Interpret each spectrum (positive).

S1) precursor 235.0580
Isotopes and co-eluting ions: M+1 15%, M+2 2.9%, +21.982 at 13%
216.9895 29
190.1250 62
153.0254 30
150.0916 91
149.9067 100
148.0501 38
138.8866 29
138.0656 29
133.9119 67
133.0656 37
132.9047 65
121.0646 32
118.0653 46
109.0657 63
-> No confident match or formula. It comes off at 3.3 min. Energy setting: 15.

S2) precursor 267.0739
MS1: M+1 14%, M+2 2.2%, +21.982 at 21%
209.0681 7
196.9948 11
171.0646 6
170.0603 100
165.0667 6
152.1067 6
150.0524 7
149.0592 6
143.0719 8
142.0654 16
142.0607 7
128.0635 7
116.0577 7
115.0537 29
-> Ion formula probably C13H12N2NaO3+. A better scan would help confirm this. It comes off at 3.7 min. Energy setting: 15.
Peak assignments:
  209.0681: C11H10N2NaO+ (C2H2O2 lost)
  170.0603: C11H8NO+ (C2H4NNaO2 lost)
  149.0592: C9H9O2+
  142.0654: C10H8N+
  115.0537: C9H7+
Possible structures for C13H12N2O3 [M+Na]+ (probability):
  2-[3-(1H-indol-2-yl)prop-2-enoylamino]acetic acid, O=C(O)CNC(=O)C=Cc1cc2ccccc2[nH]1: 0.11
  Indolyl-3-acryloylglycine, O=C(O)CNC(=O)C=Cc1c[nH]c2ccccc12: 0.04
  none of these: 0.85

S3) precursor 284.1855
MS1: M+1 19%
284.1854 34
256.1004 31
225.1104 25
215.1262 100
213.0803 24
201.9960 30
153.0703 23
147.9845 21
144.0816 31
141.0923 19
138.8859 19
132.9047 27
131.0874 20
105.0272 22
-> Ion formula probably C15H26NO4+. A better scan would help confirm this. Some main peaks are unassigned, so the spectrum may be mixed. It comes off at 3.4 min. Energy setting: 15.

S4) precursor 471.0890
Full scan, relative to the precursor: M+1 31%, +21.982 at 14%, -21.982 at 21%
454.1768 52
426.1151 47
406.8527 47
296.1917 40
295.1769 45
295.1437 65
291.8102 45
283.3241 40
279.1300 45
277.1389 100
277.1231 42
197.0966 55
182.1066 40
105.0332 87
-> Ion formula probably C21H20NaO11+. Another ion of the same compound would help confirm this. Some main peaks are unassigned, so the spectrum may be mixed. It comes off at 4.1 min. Energy setting: 15.

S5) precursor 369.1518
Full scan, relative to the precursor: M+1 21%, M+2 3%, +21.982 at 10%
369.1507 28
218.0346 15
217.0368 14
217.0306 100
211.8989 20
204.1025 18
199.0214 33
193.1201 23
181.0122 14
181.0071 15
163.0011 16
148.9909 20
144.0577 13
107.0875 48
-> Ion formula probably C16H26NaO8+. Some main peaks are unassigned, so the spectrum may be mixed. It comes off at 4.1 min. Energy setting: 15.

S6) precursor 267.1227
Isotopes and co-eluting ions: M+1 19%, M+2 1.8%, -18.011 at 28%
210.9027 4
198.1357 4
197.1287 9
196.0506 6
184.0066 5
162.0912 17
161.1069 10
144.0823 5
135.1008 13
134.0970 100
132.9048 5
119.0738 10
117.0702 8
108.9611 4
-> Ion formula probably C14H19O5+. A better scan would help confirm this. Some main peaks are unassigned, so the spectrum may be mixed. It comes off at 3.4 min. Energy setting: 15.

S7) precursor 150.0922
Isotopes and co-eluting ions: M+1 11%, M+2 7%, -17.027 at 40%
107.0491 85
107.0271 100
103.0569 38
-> The ion is C9H12NO+. A better scan would help confirm this. Some main peaks are unassigned, so the spectrum may be mixed. It comes off at 3.3 min. Energy setting: 15.

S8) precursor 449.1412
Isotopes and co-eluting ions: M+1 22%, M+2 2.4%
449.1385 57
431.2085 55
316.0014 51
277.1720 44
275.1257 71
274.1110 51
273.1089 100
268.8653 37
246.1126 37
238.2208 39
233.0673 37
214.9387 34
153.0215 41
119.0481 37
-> Ion formula probably C20H26NaO10+. A better scan would help confirm this. It comes off at 4.0 min. Energy setting: 15.

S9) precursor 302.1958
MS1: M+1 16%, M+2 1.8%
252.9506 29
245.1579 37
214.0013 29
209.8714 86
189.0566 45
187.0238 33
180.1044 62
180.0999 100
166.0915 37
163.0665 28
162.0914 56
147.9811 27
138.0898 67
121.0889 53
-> Ion formula probably C15H28NO5+. Another ion of the same compound would help confirm this. Some main peaks are unassigned, so the spectrum may be mixed. It comes off at 3.8 min. Energy setting: 15.

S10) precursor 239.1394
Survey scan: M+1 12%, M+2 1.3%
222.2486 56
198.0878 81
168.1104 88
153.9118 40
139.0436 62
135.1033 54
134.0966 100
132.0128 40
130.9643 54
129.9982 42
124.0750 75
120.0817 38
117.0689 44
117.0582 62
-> The ion is C12H19N2O3+. A better scan would help confirm this. Some main peaks are unassigned, so the spectrum may be mixed. It comes off at 3.5 min. Energy setting: 15.

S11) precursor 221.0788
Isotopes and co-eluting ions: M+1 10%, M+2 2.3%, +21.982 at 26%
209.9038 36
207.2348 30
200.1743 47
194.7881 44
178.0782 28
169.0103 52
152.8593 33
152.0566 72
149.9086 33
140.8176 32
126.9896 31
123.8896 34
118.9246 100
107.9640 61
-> Ion formula probably C10H14NaO4+. Another ion of the same compound would help confirm this. Some main peaks are unassigned, so the spectrum may be mixed. It comes off at 3.5 min. Energy setting: 15.

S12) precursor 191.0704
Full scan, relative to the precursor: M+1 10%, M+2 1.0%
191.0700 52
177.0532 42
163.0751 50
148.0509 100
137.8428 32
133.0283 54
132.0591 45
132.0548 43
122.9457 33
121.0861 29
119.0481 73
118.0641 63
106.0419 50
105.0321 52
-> The ion is C11H11O3+. Some main peaks are unassigned, so the spectrum may be mixed. It comes off at 3.3 min. Energy setting: 15.

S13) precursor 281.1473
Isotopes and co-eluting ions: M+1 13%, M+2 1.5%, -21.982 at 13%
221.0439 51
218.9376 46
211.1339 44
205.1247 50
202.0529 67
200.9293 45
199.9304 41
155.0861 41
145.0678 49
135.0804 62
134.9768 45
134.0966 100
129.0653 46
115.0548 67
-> Ion formula probably C12H22N2NaO4+. Another ion of the same compound would help confirm this. Some main peaks are unassigned, so the spectrum may be mixed. It comes off at 3.7 min. Energy setting: 15.

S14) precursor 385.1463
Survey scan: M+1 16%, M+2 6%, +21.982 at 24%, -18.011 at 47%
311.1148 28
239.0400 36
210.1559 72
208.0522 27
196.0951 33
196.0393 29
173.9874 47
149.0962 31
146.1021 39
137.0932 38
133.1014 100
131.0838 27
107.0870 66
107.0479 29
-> Small ions: 133.1014 C10H13+, 107.0870 C8H11+. It comes off at 3.7 min. Energy setting: 15.

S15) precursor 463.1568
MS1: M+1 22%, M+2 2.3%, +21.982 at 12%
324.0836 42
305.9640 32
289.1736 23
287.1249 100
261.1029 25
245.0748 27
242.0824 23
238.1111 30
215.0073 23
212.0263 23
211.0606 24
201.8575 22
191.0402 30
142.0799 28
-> The ion is C21H28NaO10+. A better scan would help confirm this. It comes off at 3.2 min. Energy setting: 15.

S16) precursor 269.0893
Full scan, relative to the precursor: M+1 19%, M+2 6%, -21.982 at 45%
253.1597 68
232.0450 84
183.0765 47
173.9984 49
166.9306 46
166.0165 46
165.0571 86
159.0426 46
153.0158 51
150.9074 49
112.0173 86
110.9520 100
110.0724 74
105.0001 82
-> Ion formula probably C13H14N2NaO3+. Another ion of the same compound would help confirm this. Some main peaks are unassigned, so the spectrum may be mixed. It comes off at 3.9 min. Energy setting: 15.

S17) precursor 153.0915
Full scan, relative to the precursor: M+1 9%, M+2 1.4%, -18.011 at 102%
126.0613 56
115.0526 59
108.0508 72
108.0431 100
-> Ion formula probably C9H13O2+. A better scan would help confirm this. Some main peaks are unassigned, so the spectrum may be mixed. It comes off at 3.6 min. Energy setting: 15.

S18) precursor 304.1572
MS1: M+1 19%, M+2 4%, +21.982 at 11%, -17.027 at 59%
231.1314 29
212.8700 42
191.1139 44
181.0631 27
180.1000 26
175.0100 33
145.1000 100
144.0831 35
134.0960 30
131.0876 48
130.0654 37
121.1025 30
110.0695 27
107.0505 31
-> Small ions: 130.0654 C9H8N+, 121.1025 C9H13+. It comes off at 3.8 min. Energy setting: 15.

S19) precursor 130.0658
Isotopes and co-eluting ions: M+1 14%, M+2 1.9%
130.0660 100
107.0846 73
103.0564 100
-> The ion is C9H8N+. A better scan would help confirm this. Some main peaks are unassigned, so the spectrum may be mixed. It comes off at 3.8 min. Energy setting: 15.

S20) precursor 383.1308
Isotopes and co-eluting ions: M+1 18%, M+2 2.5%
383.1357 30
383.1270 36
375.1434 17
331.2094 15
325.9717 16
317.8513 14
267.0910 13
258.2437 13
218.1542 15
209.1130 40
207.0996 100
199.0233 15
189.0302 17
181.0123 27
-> Ion formula probably C16H24NaO9+. A better scan would help confirm this. It comes off at 3.9 min. Energy setting: 15.

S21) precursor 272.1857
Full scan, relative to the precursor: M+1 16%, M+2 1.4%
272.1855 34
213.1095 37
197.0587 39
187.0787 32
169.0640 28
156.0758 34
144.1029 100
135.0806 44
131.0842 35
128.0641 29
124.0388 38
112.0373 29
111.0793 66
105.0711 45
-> Small ions: 144.1029 C7H14NO2+. Formula candidates: C14H26NO4+ (score 0.22, explains 32%). It comes off at 3.4 min. Energy setting: 15.

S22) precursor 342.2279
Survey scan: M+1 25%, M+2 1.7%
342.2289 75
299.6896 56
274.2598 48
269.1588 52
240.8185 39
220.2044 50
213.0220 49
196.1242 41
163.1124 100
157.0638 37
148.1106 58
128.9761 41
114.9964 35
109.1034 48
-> The ion is C18H32NO5+. A better scan would help confirm this. Some main peaks are unassigned, so the spectrum may be mixed. It comes off at 3.7 min. Energy setting: 15.

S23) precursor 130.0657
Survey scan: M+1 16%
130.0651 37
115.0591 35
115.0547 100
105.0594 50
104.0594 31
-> The ion is C9H8N+. Possibly formed in the source. It comes off at 3.4 min. Energy setting: 15.

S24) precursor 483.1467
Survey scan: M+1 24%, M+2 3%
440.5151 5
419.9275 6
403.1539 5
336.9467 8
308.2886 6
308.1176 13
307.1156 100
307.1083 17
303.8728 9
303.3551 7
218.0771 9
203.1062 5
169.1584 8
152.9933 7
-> Ion formula probably C20H28NaO12+. A better scan would help confirm this. It comes off at 3.8 min. Energy setting: 15.
Peak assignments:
  307.1156: C14H20NaO6+
  169.1584: C11H21O+

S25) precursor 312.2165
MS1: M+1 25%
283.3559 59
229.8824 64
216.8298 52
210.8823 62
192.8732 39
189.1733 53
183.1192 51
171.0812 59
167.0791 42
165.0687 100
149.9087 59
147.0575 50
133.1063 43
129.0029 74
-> Ion formula probably C17H30NO4+. A better scan would help confirm this. Some main peaks are unassigned, so the spectrum may be mixed. It comes off at 3.2 min. Energy setting: 15.

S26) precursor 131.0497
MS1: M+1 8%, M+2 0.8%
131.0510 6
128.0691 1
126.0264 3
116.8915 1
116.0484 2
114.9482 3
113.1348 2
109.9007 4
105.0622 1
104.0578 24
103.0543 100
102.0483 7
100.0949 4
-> The ion is C9H7O+. A better scan would help confirm this. It comes off at 3.9 min. Energy setting: 15.
Peak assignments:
  103.0543: C8H7+ (CO lost)

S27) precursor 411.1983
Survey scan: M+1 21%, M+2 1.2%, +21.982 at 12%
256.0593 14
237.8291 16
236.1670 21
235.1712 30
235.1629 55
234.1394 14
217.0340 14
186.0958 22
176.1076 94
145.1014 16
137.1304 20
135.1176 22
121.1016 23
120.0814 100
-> Small ions: 145.1014 C11H13+, 135.1176 C10H15+, 121.1016 C9H13+, 120.0814 C8H10N+. It comes off at 3.6 min. Energy setting: 15.

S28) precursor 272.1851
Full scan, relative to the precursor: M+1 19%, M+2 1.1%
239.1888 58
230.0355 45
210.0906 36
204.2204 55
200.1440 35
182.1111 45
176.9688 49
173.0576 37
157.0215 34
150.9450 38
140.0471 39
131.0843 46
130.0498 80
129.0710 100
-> Small ions: 130.0498 C5H8NO3+. It comes off at 3.7 min. Energy setting: 15.

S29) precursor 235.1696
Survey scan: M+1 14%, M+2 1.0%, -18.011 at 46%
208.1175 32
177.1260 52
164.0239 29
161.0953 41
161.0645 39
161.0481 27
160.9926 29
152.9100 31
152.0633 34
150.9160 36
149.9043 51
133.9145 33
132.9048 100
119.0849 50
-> Ion formula probably C15H23O2+. Some main peaks are unassigned, so the spectrum may be mixed. It comes off at 3.2 min. Energy setting: 15.

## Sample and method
Instrument: Waters SYNAPT G2-S
